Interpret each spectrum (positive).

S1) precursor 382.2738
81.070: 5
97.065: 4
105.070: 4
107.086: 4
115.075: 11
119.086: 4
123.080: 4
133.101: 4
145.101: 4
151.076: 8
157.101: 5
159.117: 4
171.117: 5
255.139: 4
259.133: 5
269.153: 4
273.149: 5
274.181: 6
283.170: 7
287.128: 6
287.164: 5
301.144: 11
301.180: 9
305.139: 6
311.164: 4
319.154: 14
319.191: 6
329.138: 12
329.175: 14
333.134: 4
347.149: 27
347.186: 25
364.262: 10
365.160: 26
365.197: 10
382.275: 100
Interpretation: Mass differences fit H2O to 364.262. Small ions: 171.117 C13H15+, 159.117 C12H15+, 157.101 C12H13+, 151.076 C9H11O2+, 123.080 C8H11O+, 119.086 C9H11+, 115.075 C6H11O2+, 107.086 C8H11+, 105.070 C8H9+, 97.065 C6H9O+, 81.070 C6H9+. Retention time: 377 s.

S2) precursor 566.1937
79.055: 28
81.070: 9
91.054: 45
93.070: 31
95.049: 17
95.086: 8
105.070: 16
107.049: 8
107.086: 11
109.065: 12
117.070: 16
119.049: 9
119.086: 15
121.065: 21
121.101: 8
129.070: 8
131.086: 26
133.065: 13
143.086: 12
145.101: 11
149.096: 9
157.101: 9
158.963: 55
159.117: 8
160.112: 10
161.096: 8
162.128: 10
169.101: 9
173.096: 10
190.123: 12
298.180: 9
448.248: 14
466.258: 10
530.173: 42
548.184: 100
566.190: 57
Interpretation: Mass differences fit H2O to 548.184, 2 H2O to 530.173. Small ions: 169.101 C13H13+, 162.128 C11H16N+, 160.112 C11H14N+, 159.117 C12H15+, 157.101 C12H13+, 149.096 C10H13O+, 143.086 C11H11+, 133.065 C9H9O+, 131.086 C10H11+, 129.070 C10H9+, 121.065 C8H9O+, 119.086 C9H11+, 117.070 C9H9+, 109.065 C7H9O+, 107.086 C8H11+, 107.049 C7H7O+, 105.070 C8H9+, 95.086 C7H11+, 95.049 C6H7O+, 93.070 C7H9+, 91.054 C7H7+, 81.070 C6H9+, 79.055 C6H7+. Retention time: 376 s.

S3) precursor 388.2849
79.055: 4 <C6H7+>
81.070: 4 <C6H9+>
91.054: 4 <C7H7+>
93.070: 4 <C7H9+>
95.049: 3 <C6H7O+>
95.086: 4 <C7H11+>
105.070: 5 <C8H9+>
107.086: 7 <C8H11+>
109.065: 3 <C7H9O+>
109.101: 4 <C8H13+>
119.086: 5 <C9H11+>
121.101: 5
123.081: 3 <C8H11O+>
127.075: 3 <C7H11O2+>
131.086: 2 <C10H11+>
133.101: 3
135.081: 2 <C9H11O+>
139.076: 2 <C8H11O2+>
145.101: 4
147.117: 4 <C11H15+>
151.076: 2 <C9H11O2+>
155.107: 3 <C9H15O2+>
157.101: 2 <C12H13+>
159.117: 2 <C12H15+>
161.096: 3 <C11H13O+>
179.107: 3 <C11H15O2+>
293.138: 2
307.155: 3
321.133: 2
321.170: 3
335.150: 3
335.187: 3
339.143: 3
342.279: 16 <C23H36NO+ (CH2O2 lost)>
353.160: 6
388.286: 100 <C24H38NO3+ (precursor)>
Interpretation: Ion C24H38NO3+, likely [M+H]+ of C24H37NO3; structure open. Retention time: 379 s.

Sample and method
Source given for the study: Ocean Environmental Samples
Mass spectrometer: Q Exactive
Method: Q Exactive
Project: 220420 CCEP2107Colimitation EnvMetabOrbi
